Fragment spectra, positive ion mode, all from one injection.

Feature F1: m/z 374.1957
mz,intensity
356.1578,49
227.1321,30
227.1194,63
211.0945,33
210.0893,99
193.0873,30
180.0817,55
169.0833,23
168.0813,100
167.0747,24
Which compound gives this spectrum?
Formula candidates: C16H28N3O7+ (97% of fragment height). Retention time: 6.5 min.

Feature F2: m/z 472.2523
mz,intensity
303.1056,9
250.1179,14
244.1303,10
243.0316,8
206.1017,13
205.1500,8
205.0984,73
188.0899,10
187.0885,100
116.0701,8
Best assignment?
By mass alone: 116.0701 C5H10NO2+. Retention time: 6.6 min.

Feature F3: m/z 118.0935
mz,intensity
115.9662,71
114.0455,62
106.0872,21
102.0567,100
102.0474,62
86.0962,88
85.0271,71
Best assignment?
Unassigned. Retention time: 6.8 min.

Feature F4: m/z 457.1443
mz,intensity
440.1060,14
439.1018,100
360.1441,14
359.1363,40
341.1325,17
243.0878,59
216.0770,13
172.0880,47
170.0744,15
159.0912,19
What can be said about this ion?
Not annotated. Retention time: 6.9 min.

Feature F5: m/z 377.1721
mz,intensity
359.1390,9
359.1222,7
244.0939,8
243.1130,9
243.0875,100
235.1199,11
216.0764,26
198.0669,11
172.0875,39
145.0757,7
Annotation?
Formula candidates: C19H25N2O6+ (86% of fragment height). Retention time: 7.2 min.

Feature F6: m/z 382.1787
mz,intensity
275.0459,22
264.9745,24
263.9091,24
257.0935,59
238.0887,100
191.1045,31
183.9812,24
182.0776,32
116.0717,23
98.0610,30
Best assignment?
Ion formula probably C21H24N3O4+. Retention time: 7.4 min.
Assigned peaks: 238.0887 C15H12NO2+ (loss of C6H12N2O2); 191.1045 C7H15N2O4+ (loss of C14H9N); 116.0717 C5H10NO2+; 98.0610 C5H8NO+

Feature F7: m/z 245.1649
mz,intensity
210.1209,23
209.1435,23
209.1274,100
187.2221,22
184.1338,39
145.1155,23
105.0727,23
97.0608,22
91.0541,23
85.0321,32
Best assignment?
Precursor loses 2 H2O to 209.1435. Retention time: 7.6 min.

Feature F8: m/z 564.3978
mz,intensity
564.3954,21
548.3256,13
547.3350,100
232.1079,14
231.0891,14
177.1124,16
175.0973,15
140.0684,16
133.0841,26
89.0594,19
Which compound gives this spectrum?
By mass alone: 89.0594 C4H9O2+. Retention time: 7.9 min.

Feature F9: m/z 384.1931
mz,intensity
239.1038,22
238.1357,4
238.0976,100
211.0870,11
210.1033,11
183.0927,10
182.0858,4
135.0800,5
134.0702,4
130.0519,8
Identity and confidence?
Formula candidates: C21H26N3O4+ (100% of fragment height). Retention time: 8.1 min.

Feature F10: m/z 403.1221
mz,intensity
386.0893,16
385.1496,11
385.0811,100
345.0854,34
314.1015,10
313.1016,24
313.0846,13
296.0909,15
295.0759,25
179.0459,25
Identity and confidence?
Formula candidates: C16H23N2O8S+ (84% of fragment height). Precursor loses NH3 to 386.0893. Retention time: 8.9 min.

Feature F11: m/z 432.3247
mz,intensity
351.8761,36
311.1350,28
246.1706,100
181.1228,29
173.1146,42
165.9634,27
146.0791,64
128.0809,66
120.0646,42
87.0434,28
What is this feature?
By mass alone: 120.0646 C4H10NO3+, 87.0434 C4H7O2+. Retention time: 9.7 min.

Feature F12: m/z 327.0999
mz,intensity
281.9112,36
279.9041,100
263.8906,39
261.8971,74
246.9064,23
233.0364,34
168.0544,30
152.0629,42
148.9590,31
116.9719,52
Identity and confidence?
Unknown. Retention time: 13.8 min.

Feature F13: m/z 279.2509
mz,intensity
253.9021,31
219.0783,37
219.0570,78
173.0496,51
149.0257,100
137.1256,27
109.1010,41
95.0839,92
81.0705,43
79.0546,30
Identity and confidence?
No confident match or formula. Retention time: 13.9 min.

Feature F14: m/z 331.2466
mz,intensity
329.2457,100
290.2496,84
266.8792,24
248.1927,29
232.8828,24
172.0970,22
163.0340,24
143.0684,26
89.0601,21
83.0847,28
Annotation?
By mass alone: 89.0601 C4H9O2+, 83.0847 C6H11+. Retention time: 15.1 min.

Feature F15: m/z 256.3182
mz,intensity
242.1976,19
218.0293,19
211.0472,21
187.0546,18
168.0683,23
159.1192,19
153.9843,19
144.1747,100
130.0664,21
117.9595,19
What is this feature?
Unassigned. Retention time: 15.3 min.

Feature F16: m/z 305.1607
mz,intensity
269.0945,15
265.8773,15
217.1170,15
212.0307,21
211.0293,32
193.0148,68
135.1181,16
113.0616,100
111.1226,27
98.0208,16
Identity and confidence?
By mass alone: 135.1181 C10H15+, 113.0616 C6H9O2+. Retention time: 15.7 min.

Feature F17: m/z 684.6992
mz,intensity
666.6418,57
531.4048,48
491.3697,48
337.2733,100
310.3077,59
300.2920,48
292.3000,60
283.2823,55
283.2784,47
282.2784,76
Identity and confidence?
Formula candidates: C47H90NO+ (47% of fragment height); C43H90NO4+ (52% of fragment height). Retention time: 15.7 min.

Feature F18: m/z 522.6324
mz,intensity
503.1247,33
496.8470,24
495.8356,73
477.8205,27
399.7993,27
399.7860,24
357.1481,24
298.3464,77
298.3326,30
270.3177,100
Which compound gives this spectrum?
Not annotated. Retention time: 16.4 min.

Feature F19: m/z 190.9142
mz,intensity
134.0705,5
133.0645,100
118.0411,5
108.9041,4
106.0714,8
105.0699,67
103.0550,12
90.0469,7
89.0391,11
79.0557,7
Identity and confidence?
No annotation. Retention time: 16.9 min.

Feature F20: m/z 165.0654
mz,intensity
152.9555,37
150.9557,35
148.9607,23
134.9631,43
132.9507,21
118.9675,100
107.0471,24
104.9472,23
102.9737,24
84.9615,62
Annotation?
No confident match or formula. Retention time: 17.0 min.

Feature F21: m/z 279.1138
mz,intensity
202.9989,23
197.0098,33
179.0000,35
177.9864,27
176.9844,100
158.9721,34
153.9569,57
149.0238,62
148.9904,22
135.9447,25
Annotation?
Reads as metal adduct ion. Retention time: 18.7 min.

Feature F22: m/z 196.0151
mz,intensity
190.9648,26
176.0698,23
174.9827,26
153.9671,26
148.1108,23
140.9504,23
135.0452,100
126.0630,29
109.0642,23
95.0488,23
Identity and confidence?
Precursor loses C3H6 to 153.9671. Retention time: 19.0 min.
